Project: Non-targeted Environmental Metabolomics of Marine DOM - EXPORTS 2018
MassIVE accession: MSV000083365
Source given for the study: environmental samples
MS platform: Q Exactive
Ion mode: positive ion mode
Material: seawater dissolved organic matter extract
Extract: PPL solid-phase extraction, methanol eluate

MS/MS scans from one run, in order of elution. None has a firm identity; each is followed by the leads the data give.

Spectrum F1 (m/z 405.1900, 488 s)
107.0857 6 C8H11+
109.0650 6 C7H9O+
123.0805 8 C8H11O+
171.1167 8 C13H15+
243.1007 6 C15H15O3+
267.1379 6 C18H19O2+
299.1643 6 C19H23O3+
309.1493 6 C20H21O3+
327.1593 7 C20H23O4+
345.1688 7 C20H25O5+
373.1621 8
387.1756 11
387.2180 7
405.1890 100 C22H29O7+ precursor
Annotation?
Likely formula C22H28O7 ([M+H]+, ion C22H29O7+). A better scan would help confirm this.

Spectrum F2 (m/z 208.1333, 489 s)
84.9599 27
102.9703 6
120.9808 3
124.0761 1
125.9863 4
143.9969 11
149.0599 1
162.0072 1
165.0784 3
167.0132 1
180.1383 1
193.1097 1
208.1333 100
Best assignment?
Ion formula probably C12H18NO2+.

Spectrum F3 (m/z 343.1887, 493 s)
83.0857 48 C6H11+
89.0598 13 C4H9O2+
98.9843 81 H4O4P+
101.0963 53 C6H13O+
123.0803 10 C8H11O+
124.9998 25 C2H6O4P+
143.0105 79 C2H8O5P+
187.0367 10 C4H12O6P+
199.0732 26 C6H16O5P+
243.0996 100 C8H20O6P+
299.1630 11 C12H28O6P+
325.1434 12
325.1798 10
343.1888 75 C14H32O7P+ precursor
Identity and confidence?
[M+H]+ of C14H31O7P; best candidate, uncertain: bis(2-butoxyethyl) 2-hydroxyethyl phosphate, CCCCOCCOP(=O)(OCCO)OCCOCCCC. Likely class: Organic phosphoric acids and derivatives.
Possible structures for C14H31O7P [M+H]+ (probability): bis(2-butoxyethyl) 2-hydroxyethyl phosphate, CCCCOCCOP(=O)(OCCO)OCCOCCCC (0.60); CCCCOCCOCCOP(=O)(O)OCCOCCCC (in silico) (0.05); something else (0.35)

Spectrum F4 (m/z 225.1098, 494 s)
95.0858 7 C7H11+
107.0856 9 C8H11+
121.1013 9 C9H13+
137.0962 8 C9H13O+
151.0754 7 C9H11O2+
165.0911 14 C10H13O2+
165.1113 8 C7H17O4+
180.1749 29
184.1699 15
193.0861 8
193.1236 7
207.1380 7
207.1571 37
225.1100 100 C10H18NaO4+ precursor
Annotation?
Ion formula probably C10H18NaO4+. A better scan would help confirm this.

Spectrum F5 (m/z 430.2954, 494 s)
93.0700 18 C7H9+
95.0493 17 C6H7O+
95.0855 17 C7H11+
96.0809 86 C6H10N+
107.0857 19 C8H11+
109.0648 22 C7H9O+
109.1013 15 C8H13+
112.0757 70 C6H10NO+
119.0857 18 C9H11+
123.0805 15 C8H11O+
237.1120 25 C13H17O4+
238.1154 32
389.1948 14
430.2960 100 C26H40NO4+ precursor
Best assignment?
Ion formula C26H40NO4+; adduct and structure open. A better scan would help confirm this.

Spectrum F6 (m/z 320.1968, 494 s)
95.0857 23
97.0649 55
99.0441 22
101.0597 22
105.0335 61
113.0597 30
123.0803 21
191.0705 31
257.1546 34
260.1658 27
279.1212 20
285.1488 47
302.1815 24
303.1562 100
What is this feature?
By mass alone: 123.0803 C8H11O+, 113.0597 C6H9O2+, 101.0597 C5H9O2+, 99.0441 C5H7O2+, 97.0649 C6H9O+, 95.0857 C7H11+.

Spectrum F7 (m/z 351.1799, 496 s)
123.0804 26 C8H11O+
173.0962 19 C12H13O+
217.1225 22 C14H17O2+
231.1379 20 C15H19O2+
245.1532 20 C16H21O2+
259.1335 21 C16H19O3+
273.1481 33 C17H21O3+
291.1584 23 C17H23O4+
293.1373 46
301.1435 22 C18H21O4+
319.1537 23 C18H23O5+
333.1696 37 C19H25O5+
333.2057 22
351.1790 100 C19H27O6+ precursor
What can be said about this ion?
Likely formula C19H26O6 ([M+H]+, ion C19H27O6+).

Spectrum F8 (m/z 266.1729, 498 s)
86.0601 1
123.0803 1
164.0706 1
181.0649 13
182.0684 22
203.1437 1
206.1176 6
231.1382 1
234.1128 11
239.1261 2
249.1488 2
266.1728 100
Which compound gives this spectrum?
Ion formula C13H25NNaO3+; adduct and structure open. This ion alone may not settle the call.

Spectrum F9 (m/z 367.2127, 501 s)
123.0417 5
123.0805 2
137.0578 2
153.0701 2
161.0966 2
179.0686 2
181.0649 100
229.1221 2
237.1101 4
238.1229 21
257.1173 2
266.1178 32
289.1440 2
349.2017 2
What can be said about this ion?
Ranked ion formulas (unconfirmed): C21H27N4O2+ (score 0.89, explains 81%). If right, neutral C21H26N4O2, [M+H]+. Assuming C21H27N4O2+: main product ions: 266.1178 C17H16NO2+, 238.1229 C16H16NO+, 181.0649 C13H9O+.

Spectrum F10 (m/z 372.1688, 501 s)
119.0856 5 C9H11+
181.0650 7 C13H9O+
202.0627 22 C13H9NNa+
217.1226 5 C14H17O2+
245.1174 6
277.1447 10 C17H20NNaO+•
295.1561 8
305.1406 7
309.1707 6
323.1489 17
337.1649 8
345.1577 79 C20H22N2NaO2+
355.1768 5
372.1696 100 C21H23N3NaO2+ precursor
What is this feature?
Likely formula C21H23N3O2 ([M+Na]+, ion C21H23N3NaO2+). This ion alone may not settle the call.

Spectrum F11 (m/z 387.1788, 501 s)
95.0856 4 C7H11+
97.0651 4 C6H9O+
107.0856 4 C8H11+
109.0649 6 C7H9O+
123.0416 6 C5H8NaO2+
123.0803 5 C8H11O+
135.0804 5 C9H11O+
195.1169 4 C15H15+
309.1491 5 C20H21O3+
343.1891 4 C19H28NaO4+
355.1539 4
369.1680 6 C20H26NaO5+
369.2073 6
387.1783 100 C20H28NaO6+ precursor
Identity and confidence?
Ion formula probably C20H28NaO6+. A better scan would help confirm this.

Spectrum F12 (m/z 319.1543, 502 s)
171.1171 14 C13H15+
185.1329 13 C14H17+
199.1120 14 C14H15O+
213.1273 15 C15H17O+
217.1230 13 C14H17O2+
227.1434 14 C16H19O+
241.1225 16 C16H17O2+
259.1334 19 C16H19O3+
273.1483 19 C17H21O3+
273.1830 17
287.1277 24 C17H19O4+
301.1431 19 C18H21O4+
301.1798 31
319.1526 100 C18H23O5+ precursor
Which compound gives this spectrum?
Ion formula probably C18H23O5+.

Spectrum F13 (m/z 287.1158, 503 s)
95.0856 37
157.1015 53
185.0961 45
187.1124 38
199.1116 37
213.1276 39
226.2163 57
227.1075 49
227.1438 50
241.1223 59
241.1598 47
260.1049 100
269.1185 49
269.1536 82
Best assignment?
Neutral losses: HCN to 260.1049. By mass alone: 157.1015 C12H13+, 95.0856 C7H11+.

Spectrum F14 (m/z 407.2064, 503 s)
109.0648 26 C7H9O+
159.1174 25 C12H15+
185.0965 25 C13H13O+
221.0806 27 C12H13O4+
247.0967 31 C14H15O4+
297.1491 26 C19H21O3+
329.1373 27
329.1731 30
357.1714 27
372.1896 24
375.1421 27
375.1820 32
389.1994 38
407.2088 100 C22H31O7+ precursor
Identity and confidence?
Likely formula C22H30O7 ([M+H]+, ion C22H31O7+).

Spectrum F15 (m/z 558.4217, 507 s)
97.0648 4
99.0807 5 C6H11O+
101.0963 5 C6H13O+
109.0648 3
115.0755 12 C6H11O2+
117.0911 100 C6H13O2+
123.0808 4
140.0683 3
175.1331 42 C9H19O3+
233.1748 12 C12H25O4+
291.2163 5 C15H31O5+
309.2279 3
447.3443 2
541.3939 5 C27H57O10+
Identity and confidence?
[M+NH4]+ of C27H56O10; best candidate, uncertain: PPG (9), CC(O)COC(C)COC(C)COC(C)COC(C)COC(C)COC(C)COC(C)COC(C)CO. Likely class: Organooxygen compounds.
Possible structures for C27H56O10 [M+NH4]+ (probability): PPG (9), CC(O)COC(C)COC(C)COC(C)COC(C)COC(C)COC(C)COC(C)COC(C)CO (0.66); something else (0.34)

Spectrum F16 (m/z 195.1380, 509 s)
81.0701 16 C6H9+
89.0599 17
93.0699 19 C7H9+
95.0856 41 C7H11+
107.0857 34 C8H11+
109.1013 30 C8H13+
111.0805 17 C7H11O+
121.1013 56 C9H13+
135.0807 18 C9H11O+
135.1170 20 C10H15+
137.0960 20 C9H13O+
149.1327 19 C11H17+
177.1639 100
195.1382 27 C12H19O2+ precursor
What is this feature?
Likely formula C12H18O2 ([M+H]+, ion C12H19O2+).

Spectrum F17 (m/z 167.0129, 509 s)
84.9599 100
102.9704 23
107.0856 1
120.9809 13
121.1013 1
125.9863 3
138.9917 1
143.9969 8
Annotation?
Reads as inorganic or metal-containing ion.

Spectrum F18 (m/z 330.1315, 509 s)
81.0313 3 C3H6NaO+
109.0650 3 C7H9O+
111.0439 2 C6H7O2+
113.0598 2 C6H9O2+
119.0855 2 C9H11+
121.1011 2 C9H13+
123.0803 3 C8H11O+
150.0528 51 C6H9NNaO2+
203.1068 2 C13H15O2+
208.0946 15 C9H15NNaO3+
281.1387 3 C15H21O5+
289.1415 2
312.1631 3
330.1320 100 C16H21NNaO5+ precursor
Identity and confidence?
Likely formula C16H21NO5 ([M+Na]+, ion C16H21NNaO5+). Likely class: Carboxylic acids and derivatives. This ion alone may not settle the call.

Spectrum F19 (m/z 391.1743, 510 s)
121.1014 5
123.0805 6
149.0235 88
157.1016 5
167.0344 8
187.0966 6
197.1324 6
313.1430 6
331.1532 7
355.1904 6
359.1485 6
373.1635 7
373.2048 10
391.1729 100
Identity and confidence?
Ranked ion formulas (unconfirmed): C21H27O7+ (score 0.71, explains 90%). If right, neutral C21H26O7, [M+H]+. Assuming C21H27O7+: assigned ions: 373.1635 C21H25O6+, 359.1485 C20H23O6+, 331.1532 C19H23O5+, 313.1430 C19H21O4+, 197.1324 C15H17+, 187.0966 C9H15O4+, 167.0344 C8H7O4+, 157.1016 C12H13+, 149.0235 C8H5O3+, 123.0805 C8H11O+, 121.1014 C9H13+.

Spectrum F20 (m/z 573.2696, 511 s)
81.0338 100 C5H5O+
111.0441 16 C6H7O2+
123.0413 20
137.0577 6
161.0961 5 C11H13O+
181.0838 7
189.0907 10 C12H13O2+
195.1006 8
197.0789 8
201.0903 5 C13H13O2+
237.1099 12
345.1330 22 C19H21O6+
375.1471 6
573.2668 49 C31H41O10+ precursor
What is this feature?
Likely formula C31H40O10 ([M+H]+, ion C31H41O10+).

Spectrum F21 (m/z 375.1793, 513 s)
109.0649 6 C7H9O+
123.0803 6 C8H11O+
171.1170 6 C13H15+
223.1121 7 C16H15O+
255.1384 6 C17H19O2+
269.1537 6 C18H21O2+
297.1486 9 C19H21O3+
315.1603 6 C19H23O4+
329.1738 7 C20H25O4+
331.1882 8
343.1516 9
357.1689 12 C21H25O5+
357.2071 6
375.1785 100 C21H27O6+ precursor
Which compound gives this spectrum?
Ion formula C21H27O6+; adduct and structure open. A better scan would help confirm this.

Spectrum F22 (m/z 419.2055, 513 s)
97.0645 10 C6H9O+
99.0440 9 C5H7O2+
107.0855 8 C8H11+
109.0649 9 C7H9O+
123.0417 31
123.0801 14 C8H11O+
135.0802 10 C9H11O+
137.0578 17
197.0782 13
211.0936 9
387.1404 10
387.1811 11 C22H27O6+
401.1955 9 C23H29O6+
419.2059 100 C23H31O7+ precursor
Identity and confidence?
Ion formula probably C23H31O7+. A better scan would help confirm this.

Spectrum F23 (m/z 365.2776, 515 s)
119.0853 10 C9H11+
126.0526 37 C4H9NNaO2+
177.0902 10 C11H13O2+
193.0840 12 C9H14NaO3+
217.1220 12
240.2319 25 C15H30NO+
262.2143 36 C15H29NNaO+
269.1523 11
287.1636 14
305.1743 10
307.2725 51 C17H36N2NaO+
319.1905 10
347.1843 14
365.2768 100 C19H38N2NaO3+ precursor
What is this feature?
Tentatively Lauramidopropyl betaine, CCCCCCCCCCCC(=O)NCCC[N+](C)(C)CC(=O)[O-] or a related isomer (C19H38N2O3, [M+Na]+). A better scan would help confirm this.
Possible structures for C19H38N2O3 [M+Na]+ (probability): Lauramidopropyl betaine, CCCCCCCCCCCC(=O)NCCC[N+](C)(C)CC(=O)[O-] (0.58); something else (0.42)

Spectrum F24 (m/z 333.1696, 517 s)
145.1015 20 C11H13+
171.1167 18 C13H15+
185.1326 14 C14H17+
199.1121 16 C14H15O+
213.1270 16 C15H17O+
227.1421 15
255.1375 20 C17H19O2+
269.1536 16 C18H21O2+
273.1481 21 C17H21O3+
287.1640 20 C18H23O3+
301.1433 20 C18H21O4+
315.1586 25 C19H23O4+
315.1950 15
333.1681 100 C19H25O5+ precursor
Annotation?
Ion formula C19H25O5+; adduct and structure open. A better scan would help confirm this.

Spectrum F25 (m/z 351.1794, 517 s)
109.0648 15 C7H9O+
123.0415 17
123.0807 18 C8H11O+
231.1376 16 C15H19O2+
235.0953 16
245.1542 16 C16H21O2+
259.1330 15 C16H19O3+
273.1489 24 C17H21O3+
291.1576 16
293.1368 47
305.1748 20 C18H25O4+
319.1542 22 C18H23O5+
333.1698 25 C19H25O5+
351.1788 100 C19H27O6+ precursor
What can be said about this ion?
Likely formula C19H26O6 ([M+H]+, ion C19H27O6+). A better scan would help confirm this.

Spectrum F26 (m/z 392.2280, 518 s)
97.0649 27 C6H9O+
99.0440 21 C5H7O2+
101.0595 12 C5H9O2+
109.0651 12 C7H9O+
111.0805 12 C7H11O+
113.0597 100 C6H9O2+
115.0754 11 C6H11O2+
123.0804 13 C8H11O+
149.0235 18 C8H5O3+
150.0267 13
329.1744 13
343.1552 9
357.1692 18
375.1786 22
What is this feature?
Ion formula probably C18H34NO8+.

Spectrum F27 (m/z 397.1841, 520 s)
95.0856 18 C7H11+
97.0650 18 C6H9O+
121.0627 22 C6H10NaO+
123.0419 65 C5H8NaO2+
123.0802 27 C8H11O+
137.0578 25 C6H10NaO2+
171.1173 17 C13H15+
193.0845 51 C9H14NaO3+
199.1121 18 C14H15O+
207.1000 52 C10H16NaO3+
209.0786 100 C9H14NaO4+
237.1094 50 C11H18NaO4+
241.1226 21 C16H17O2+
267.1200 33 C12H20NaO5+
Annotation?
Likely formula C18H30O8 ([M+Na]+, ion C18H30NaO8+).

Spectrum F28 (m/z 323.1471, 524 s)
107.0858 6 C8H11+
123.0421 8 C5H8NaO2+
123.0809 6 C8H11O+
137.0576 11 C6H10NaO2+
159.1170 7 C12H15+
177.0899 6
193.0839 14 C9H14NaO3+
217.1225 6 C14H17O2+
231.1026 7 C14H15O3+
235.1309 14 C12H20NaO3+
245.1183 6 C15H17O3+
265.1049 19 C12H18NaO5+
305.1758 10
323.1483 100 C15H24NaO6+ precursor
Identity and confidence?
Likely formula C15H24O6 ([M+Na]+, ion C15H24NaO6+). A better scan would help confirm this.

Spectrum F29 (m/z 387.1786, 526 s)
97.0648 4 C6H9O+
107.0856 3 C8H11+
123.0416 8 C5H8NaO2+
123.0805 4 C8H11O+
137.0583 5 C6H10NaO2+
149.0964 4 C10H13O+
327.1598 4 C20H23O4+
341.2112 3
343.1883 4 C19H28NaO4+
346.1684 4
355.1534 6
369.1681 7 C20H26NaO5+
369.2071 5
387.1778 100 C20H28NaO6+ precursor
Identity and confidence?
Ion formula probably C20H28NaO6+.
